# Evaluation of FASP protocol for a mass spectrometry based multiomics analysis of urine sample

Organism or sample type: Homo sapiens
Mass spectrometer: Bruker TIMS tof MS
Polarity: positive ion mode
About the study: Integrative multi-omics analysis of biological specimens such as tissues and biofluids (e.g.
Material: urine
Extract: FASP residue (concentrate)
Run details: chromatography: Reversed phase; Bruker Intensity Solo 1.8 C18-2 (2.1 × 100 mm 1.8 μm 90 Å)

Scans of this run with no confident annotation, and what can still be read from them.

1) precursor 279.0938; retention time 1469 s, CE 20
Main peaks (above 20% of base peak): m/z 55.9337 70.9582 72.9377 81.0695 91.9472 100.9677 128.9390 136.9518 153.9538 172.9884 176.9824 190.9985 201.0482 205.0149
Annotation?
Losses from the precursor: C6H6 to 201.0482. Fragments with one fitting formula: 81.0695 C6H9+.

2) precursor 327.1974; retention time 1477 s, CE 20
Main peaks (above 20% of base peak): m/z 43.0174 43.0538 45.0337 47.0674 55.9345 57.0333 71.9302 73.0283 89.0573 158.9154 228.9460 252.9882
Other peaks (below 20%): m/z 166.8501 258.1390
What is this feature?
Fragments with one fitting formula: 73.0283 C3H5O2+, 57.0333 C3H5O+, 45.0337 C2H5O+, 43.0538 C3H7+, 43.0174 C2H3O+.

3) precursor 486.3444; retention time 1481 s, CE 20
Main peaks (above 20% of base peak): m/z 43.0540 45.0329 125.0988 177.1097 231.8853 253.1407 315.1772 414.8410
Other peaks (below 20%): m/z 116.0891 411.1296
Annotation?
Fragments with one fitting formula: 45.0329 C2H5O+, 43.0540 C3H7+.

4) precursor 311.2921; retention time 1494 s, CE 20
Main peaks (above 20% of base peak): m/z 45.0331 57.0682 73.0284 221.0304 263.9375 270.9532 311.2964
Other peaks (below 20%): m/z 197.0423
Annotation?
Fragments with one fitting formula: 73.0284 C3H5O2+, 45.0331 C2H5O+. The spectrum may be mixed.

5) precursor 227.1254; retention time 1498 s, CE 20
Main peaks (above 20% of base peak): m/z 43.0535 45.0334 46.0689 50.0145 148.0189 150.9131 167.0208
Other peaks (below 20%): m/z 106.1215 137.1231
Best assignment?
Fragments with one fitting formula: 45.0334 C2H5O+, 43.0535 C3H7+.

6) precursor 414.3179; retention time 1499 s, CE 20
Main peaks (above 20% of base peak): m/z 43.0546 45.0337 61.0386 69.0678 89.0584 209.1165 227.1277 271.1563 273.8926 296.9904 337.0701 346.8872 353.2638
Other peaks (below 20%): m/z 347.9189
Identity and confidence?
Fragments with one fitting formula: 45.0337 C2H5O+, 43.0546 C3H7+.

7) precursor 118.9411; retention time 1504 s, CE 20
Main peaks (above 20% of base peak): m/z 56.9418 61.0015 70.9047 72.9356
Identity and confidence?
Reads as inorganic or metal-containing ion. Confidence 0.65.

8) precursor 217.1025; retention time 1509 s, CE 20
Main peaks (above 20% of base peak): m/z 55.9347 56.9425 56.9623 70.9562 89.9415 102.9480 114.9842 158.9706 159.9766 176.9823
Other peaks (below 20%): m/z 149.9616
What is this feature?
Reads as inorganic or metal-containing ion. This scan alone may not settle the call. Confidence 0.78.

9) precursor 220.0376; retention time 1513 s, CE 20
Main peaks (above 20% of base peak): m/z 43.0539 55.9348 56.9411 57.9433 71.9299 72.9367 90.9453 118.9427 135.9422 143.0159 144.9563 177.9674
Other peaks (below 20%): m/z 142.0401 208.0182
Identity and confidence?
Reads as inorganic or metal-containing ion. Confidence 0.65.

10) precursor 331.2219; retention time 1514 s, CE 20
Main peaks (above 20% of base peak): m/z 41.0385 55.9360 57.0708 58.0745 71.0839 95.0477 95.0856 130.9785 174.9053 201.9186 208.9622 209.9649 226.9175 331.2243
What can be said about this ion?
Fragments with one fitting formula: 95.0856 C7H11+, 41.0385 C3H5+.

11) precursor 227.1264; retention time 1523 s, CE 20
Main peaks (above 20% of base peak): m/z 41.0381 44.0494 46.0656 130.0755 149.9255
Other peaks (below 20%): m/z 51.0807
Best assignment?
Tentative composition C12H19O4+. This scan alone may not settle the call. Much of the strong signal is not assigned to this ion.

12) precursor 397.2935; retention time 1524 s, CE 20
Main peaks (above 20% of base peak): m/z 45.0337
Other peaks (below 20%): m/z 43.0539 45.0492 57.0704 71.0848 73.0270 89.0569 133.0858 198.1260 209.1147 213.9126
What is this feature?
Tentative composition C23H41O5+. Another ion of the same compound would help confirm this. Confidence 0.67.
Fragment ions: 71.0848 = C5H11+; 57.0704 = C4H9+; 45.0337 = C2H5O+; 43.0539 = C3H7+

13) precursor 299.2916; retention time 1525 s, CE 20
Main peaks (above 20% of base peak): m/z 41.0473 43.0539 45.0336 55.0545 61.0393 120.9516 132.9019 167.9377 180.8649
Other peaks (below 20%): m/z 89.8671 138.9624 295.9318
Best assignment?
Fragments with one fitting formula: 55.0545 C4H7+, 45.0336 C2H5O+, 43.0539 C3H7+. The spectrum may be mixed.

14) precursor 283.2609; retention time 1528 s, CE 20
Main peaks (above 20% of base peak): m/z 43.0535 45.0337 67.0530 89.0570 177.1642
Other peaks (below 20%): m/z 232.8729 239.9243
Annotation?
Tentative composition C18H35O2+. This scan alone may not settle the call. Confidence 0.78. The spectrum may be mixed.
Fragment ions: 67.0530 = C5H7+; 45.0337 = C2H5O+; 43.0535 = C3H7+

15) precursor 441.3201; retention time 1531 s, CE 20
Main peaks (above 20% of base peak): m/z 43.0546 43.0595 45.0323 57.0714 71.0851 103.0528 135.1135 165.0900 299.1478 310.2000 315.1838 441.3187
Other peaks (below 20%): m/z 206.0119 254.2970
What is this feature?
Tentative composition C25H45O6+. This scan alone may not settle the call.

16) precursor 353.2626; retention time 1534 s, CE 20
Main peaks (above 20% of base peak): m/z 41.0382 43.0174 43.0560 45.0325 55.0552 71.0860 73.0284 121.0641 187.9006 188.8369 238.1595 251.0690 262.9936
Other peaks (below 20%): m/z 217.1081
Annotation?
Fragments with one fitting formula: 121.0641 C8H9O+, 73.0284 C3H5O2+, 43.0174 C2H3O+, 41.0382 C3H5+.

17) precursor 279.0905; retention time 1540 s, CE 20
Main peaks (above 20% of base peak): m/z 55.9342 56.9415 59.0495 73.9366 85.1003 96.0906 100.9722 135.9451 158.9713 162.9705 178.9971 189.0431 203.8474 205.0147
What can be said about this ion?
Fragments with one fitting formula: 85.1003 C6H13+, 59.0495 C3H7O+.

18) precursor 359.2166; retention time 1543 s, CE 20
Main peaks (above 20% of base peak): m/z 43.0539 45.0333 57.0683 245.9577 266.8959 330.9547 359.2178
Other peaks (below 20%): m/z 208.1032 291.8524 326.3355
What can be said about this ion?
Fragments with one fitting formula: 45.0333 C2H5O+, 43.0539 C3H7+.

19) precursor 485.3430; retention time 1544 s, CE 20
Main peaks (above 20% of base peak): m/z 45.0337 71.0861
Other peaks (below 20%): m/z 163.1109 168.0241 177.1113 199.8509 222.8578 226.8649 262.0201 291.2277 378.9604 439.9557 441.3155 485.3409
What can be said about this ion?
Tentative composition C27H49O7+. This scan alone may not settle the call. Confidence 0.73.
Fragment ions: 485.3409 = C27H49O7+ precursor; 163.1109 = C11H15O+; 71.0861 = C5H11+; 45.0337 = C2H5O+
Ranked candidates for C27H48O7 [M+H]+: CCCCCCCCCc1ccc(OCCOCCOCCOCCOCCOCCO)cc1 (29%); CCCCCCCCCc1ccccc1OCCOCCOCCOCCOCCOCCO (5%); something else (66%)

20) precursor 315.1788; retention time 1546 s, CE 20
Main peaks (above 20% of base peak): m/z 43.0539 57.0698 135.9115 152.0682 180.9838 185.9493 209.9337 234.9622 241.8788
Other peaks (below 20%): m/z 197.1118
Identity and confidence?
Fragments with one fitting formula: 57.0698 C4H9+, 43.0539 C3H7+.

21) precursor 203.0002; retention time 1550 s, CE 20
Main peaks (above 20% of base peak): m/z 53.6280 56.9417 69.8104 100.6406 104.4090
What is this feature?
Reads as inorganic or metal-containing ion. This scan alone may not settle the call. Confidence 0.78.

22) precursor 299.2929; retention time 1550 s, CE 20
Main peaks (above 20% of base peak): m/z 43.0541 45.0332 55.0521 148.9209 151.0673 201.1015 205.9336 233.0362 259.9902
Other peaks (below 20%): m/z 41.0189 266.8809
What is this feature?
Tentative composition C19H39O2+. Much of the strong signal is not assigned to this ion.

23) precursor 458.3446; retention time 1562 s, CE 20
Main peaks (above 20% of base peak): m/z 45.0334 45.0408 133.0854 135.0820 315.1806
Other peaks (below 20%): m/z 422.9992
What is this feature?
Fragments with one fitting formula: 133.0854 C6H13O3+, 45.0334 C2H5O+. Often a marker: 133.0854 (polyethylene glycol unit); isomers are possible.

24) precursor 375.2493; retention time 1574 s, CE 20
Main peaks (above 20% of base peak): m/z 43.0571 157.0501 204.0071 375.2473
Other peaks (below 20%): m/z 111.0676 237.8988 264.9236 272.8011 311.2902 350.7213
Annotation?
Tentative composition C21H36NaO4+. Another ion of the same compound would help confirm this.

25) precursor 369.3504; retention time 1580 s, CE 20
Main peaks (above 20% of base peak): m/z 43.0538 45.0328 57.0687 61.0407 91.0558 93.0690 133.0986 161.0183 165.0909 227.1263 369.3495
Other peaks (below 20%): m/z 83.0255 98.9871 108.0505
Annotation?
Fragments with one fitting formula: 165.0909 C10H13O2+, 93.0690 C7H9+, 45.0328 C2H5O+, 43.0538 C3H7+.

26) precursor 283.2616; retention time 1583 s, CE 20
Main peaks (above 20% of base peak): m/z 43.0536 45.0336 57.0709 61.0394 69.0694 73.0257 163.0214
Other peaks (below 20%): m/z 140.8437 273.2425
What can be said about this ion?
Tentative composition C18H35O2+. The spectrum may be mixed.

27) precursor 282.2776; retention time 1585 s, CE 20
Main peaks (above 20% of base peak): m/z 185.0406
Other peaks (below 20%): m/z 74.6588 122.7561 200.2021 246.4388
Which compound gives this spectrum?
Tentative composition C18H36NO+. This scan alone may not settle the call. Much of the strong signal is not assigned to this ion.

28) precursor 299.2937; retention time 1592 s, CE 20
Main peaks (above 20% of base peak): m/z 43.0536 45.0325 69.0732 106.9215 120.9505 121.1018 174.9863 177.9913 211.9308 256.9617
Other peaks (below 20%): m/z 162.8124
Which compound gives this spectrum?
Tentative composition C19H39O2+. Much of the strong signal is not assigned to this ion. The spectrum may be mixed.

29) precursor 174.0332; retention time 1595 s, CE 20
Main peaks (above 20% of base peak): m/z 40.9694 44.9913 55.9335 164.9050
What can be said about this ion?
Reads as inorganic or metal-containing ion. Confidence 0.65.
